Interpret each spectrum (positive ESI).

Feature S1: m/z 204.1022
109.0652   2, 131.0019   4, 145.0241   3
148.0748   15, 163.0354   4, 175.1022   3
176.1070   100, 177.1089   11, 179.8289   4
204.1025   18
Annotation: Losses from the precursor: CO to 176.1070. Formula candidates: C12H14NO2+ (42% of fragment height). The first would be C12H13NO2 as [M+H]+. Under C12H14NO2+: fragment formulas: 176.1070 C11H14NO+, 148.0748 C9H10NO+. RT = 1.0 min

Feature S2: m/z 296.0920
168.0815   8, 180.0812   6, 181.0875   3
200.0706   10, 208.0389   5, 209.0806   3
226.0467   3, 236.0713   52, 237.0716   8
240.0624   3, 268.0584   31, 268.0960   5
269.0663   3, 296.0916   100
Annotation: Best ion formula, uncertain: C17H14NO4+. Confidence 0.70. RT = 2.3 min.
Peaks:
  m/z 168.0815 C12H10N+ loss of C5H4O4
  m/z 180.0812 C13H10N+ loss of C4H4O4
  m/z 200.0706 C12H10NO2+ loss of C5H4O2
  m/z 236.0713 C15H10NO2+ loss of C2H4O2
  m/z 268.0960 C16H14NO3+ loss of CO
  m/z 296.0916 C17H14NO4+ precursor

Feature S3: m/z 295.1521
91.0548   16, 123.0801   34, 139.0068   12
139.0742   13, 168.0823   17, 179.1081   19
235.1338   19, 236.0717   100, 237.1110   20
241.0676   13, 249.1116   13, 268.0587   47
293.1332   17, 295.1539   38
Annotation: By mass alone: 91.0548 C7H7+. Possible markers: 91.0548 (benzyl or tropylium). RT = 2.5 min

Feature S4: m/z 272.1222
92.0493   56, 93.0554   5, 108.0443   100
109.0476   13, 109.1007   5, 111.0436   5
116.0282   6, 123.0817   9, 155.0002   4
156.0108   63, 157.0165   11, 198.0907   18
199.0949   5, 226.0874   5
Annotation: By mass alone: 108.0443 C6H6NO+, 92.0493 C6H6N+. RT = 2.8 min

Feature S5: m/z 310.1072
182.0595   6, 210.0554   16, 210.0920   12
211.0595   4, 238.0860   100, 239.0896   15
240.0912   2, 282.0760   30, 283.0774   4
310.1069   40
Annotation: Best ion formula, uncertain: C18H16NO4+. Confidence 0.58. RT = 2.8 min.
Peaks:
  m/z 182.0595 C12H8NO+ loss of C6H8O3
  m/z 210.0554 C13H8NO2+ loss of C5H8O2
  m/z 210.0920 C14H12NO+ loss of C4H4O3
  m/z 238.0860 C15H12NO2+ loss of C3H4O2
  m/z 282.0760 C16H12NO4+ loss of C2H4
  m/z 310.1069 C18H16NO4+ precursor

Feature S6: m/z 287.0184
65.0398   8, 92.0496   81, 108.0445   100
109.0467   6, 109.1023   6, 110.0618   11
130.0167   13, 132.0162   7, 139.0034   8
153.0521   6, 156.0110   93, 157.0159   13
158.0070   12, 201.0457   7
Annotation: By mass alone: 108.0445 C6H6NO+. RT = 3.1 min

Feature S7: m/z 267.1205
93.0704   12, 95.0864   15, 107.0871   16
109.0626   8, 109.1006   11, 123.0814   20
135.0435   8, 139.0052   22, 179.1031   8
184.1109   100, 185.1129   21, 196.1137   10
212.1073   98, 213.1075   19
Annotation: By mass alone: 93.0704 C7H9+. RT = 5.1 min

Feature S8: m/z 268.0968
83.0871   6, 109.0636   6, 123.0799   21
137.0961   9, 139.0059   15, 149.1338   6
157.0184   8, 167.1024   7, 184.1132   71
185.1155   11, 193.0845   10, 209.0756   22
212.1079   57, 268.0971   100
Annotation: Best ion formula, uncertain: C16H14NO3+. RT = 5.2 min

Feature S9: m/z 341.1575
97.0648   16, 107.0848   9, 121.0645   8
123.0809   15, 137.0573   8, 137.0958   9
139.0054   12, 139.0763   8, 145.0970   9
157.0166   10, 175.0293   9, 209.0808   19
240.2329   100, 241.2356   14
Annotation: Best ion formula, uncertain: C15H26NaO7+. This spectrum alone may not be enough to confirm it. Some main peaks are unassigned, so the spectrum may be mixed. RT = 5.2 min

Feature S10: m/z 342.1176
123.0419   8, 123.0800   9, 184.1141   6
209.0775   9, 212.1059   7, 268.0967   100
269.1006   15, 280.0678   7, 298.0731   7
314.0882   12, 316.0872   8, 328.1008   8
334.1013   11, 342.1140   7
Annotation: Unassigned. RT = 5.5 min

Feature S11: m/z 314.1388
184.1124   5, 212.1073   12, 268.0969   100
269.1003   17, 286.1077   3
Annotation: Likely Coumarin 314, CCOC(=O)c1cc2cc3c4c(c2oc1=O)CCCN4CCC3 (C18H19NO4, [M+H]+). Class: Coumarins and derivatives. Confidence 0.89. RT = 5.6 min.
Peaks:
  m/z 184.1124 C13H14N+ loss of C5H6O4
  m/z 212.1073 C14H14NO+ loss of C4H6O3
  m/z 268.0969 C16H14NO3+ loss of C2H6O
Ranked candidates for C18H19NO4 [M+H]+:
  89% Coumarin 314, CCOC(=O)c1cc2cc3c4c(c2oc1=O)CCCN4CCC3
  11% other

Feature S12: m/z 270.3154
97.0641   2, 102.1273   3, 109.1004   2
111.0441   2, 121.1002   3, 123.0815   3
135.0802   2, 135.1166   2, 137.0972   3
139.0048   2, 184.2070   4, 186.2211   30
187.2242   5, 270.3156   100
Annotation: The ion is C18H40N+. Class: Organonitrogen compounds. A better scan would help confirm this. Confidence 0.98. RT = 6.2 min.
Peaks:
  m/z 102.1273 C6H16N+ loss of C12H24
  m/z 186.2211 C12H28N+ loss of C6H12
  m/z 270.3156 C18H40N+ precursor

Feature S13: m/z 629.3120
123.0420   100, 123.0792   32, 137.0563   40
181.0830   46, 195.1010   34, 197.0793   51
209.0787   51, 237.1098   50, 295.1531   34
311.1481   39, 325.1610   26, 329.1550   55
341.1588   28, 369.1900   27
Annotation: No confident match or formula. RT = 7.9 min

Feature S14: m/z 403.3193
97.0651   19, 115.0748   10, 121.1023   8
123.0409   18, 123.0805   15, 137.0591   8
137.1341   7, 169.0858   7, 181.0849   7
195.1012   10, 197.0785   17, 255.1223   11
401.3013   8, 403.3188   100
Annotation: By mass alone: 97.0651 C6H9O+. RT = 8.1 min

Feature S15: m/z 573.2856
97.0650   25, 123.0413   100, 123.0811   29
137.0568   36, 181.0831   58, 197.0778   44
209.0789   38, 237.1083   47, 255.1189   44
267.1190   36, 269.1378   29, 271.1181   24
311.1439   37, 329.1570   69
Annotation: By mass alone: 97.0650 C6H9O+. RT = 8.1 min

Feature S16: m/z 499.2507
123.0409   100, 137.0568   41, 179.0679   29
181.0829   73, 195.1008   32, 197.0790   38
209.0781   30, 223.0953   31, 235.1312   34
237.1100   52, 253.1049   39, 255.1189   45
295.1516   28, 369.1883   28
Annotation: Unassigned. RT = 8.5 min

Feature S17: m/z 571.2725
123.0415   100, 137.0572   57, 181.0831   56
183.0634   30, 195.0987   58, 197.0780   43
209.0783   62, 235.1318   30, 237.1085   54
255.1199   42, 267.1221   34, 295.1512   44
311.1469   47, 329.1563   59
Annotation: No confident match or formula. RT = 8.6 min

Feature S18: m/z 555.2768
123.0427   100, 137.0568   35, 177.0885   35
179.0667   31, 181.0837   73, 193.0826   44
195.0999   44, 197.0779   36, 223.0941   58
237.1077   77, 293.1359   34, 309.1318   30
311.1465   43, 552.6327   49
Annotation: No annotation. RT = 8.7 min

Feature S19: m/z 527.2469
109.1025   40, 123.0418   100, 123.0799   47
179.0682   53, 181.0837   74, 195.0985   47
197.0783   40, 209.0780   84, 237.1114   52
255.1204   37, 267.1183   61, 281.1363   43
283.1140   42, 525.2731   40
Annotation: No confident match or formula. RT = 8.7 min

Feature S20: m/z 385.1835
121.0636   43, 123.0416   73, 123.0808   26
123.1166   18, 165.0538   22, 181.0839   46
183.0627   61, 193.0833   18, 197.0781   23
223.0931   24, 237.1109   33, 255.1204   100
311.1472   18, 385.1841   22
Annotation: By mass alone: 123.1166 C9H15+. Formula candidates: C17H30NaO8+ (68% of fragment height). RT = 8.7 min

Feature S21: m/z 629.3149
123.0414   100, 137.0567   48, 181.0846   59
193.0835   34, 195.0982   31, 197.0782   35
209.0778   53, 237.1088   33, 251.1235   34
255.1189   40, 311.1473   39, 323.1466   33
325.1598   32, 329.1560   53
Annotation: No confident match or formula. RT = 8.7 min

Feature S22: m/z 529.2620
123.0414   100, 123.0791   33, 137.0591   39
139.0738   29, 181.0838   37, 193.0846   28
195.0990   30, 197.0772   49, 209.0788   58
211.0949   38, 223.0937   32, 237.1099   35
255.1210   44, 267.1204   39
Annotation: Not annotated. RT = 8.8 min

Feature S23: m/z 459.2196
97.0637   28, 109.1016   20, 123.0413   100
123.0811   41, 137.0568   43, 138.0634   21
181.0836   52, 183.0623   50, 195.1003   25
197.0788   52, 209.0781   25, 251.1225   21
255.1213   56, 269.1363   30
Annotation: By mass alone: 109.1016 C8H13+. RT = 9.0 min

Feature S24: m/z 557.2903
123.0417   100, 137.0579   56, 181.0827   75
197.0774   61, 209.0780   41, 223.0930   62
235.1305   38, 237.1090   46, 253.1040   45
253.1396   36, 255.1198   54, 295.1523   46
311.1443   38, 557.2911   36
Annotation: Unknown. RT = 9.1 min

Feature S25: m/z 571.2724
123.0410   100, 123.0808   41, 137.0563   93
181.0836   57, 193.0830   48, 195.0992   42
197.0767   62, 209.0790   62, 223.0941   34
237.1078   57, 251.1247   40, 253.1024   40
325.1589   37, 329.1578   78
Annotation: No confident match or formula. RT = 9.1 min

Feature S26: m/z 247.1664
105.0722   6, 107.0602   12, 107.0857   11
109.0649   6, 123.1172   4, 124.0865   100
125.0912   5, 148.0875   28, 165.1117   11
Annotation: Best ion formula, uncertain: C12H19N6+. Confidence 0.74. RT = 9.1 min.
Peaks:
  m/z 107.0602 C6H7N2+ loss of C6H12N4
  m/z 107.0857 C8H11+ loss of C4H8N6
  m/z 124.0865 C6H10N3+ loss of C6H9N3
  m/z 148.0875 C8H10N3+ loss of C4H9N3

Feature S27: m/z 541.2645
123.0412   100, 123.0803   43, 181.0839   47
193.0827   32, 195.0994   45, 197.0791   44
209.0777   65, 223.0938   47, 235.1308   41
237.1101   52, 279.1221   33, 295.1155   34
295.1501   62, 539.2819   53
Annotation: Best ion formula, uncertain: C27H41O11+. This spectrum alone may not be enough to confirm it. Some main peaks are unassigned, so the spectrum may be mixed. RT = 9.2 min

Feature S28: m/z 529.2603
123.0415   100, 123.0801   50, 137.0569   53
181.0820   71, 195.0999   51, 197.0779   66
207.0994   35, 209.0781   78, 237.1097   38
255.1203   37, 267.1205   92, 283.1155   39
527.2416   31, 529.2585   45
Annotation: No confident match or formula. RT = 9.3 min

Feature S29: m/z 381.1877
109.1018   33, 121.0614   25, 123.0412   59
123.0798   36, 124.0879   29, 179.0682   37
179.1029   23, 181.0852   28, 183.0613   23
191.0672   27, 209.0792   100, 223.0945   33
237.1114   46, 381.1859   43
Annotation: Not annotated. RT = 9.9 min

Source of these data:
Acquired on: maXis
Preparation in this study: Plasma extracted with methanol, resuspended in 50% methanol; RP-HPLC C18 column, LC-MS/MS on maXis.
Run type: standard
Method: RP-HPLC C18, LC-MS/MS, maXis
Material: standard mix
Data set: HE test - plasma - untargeted MS
Repository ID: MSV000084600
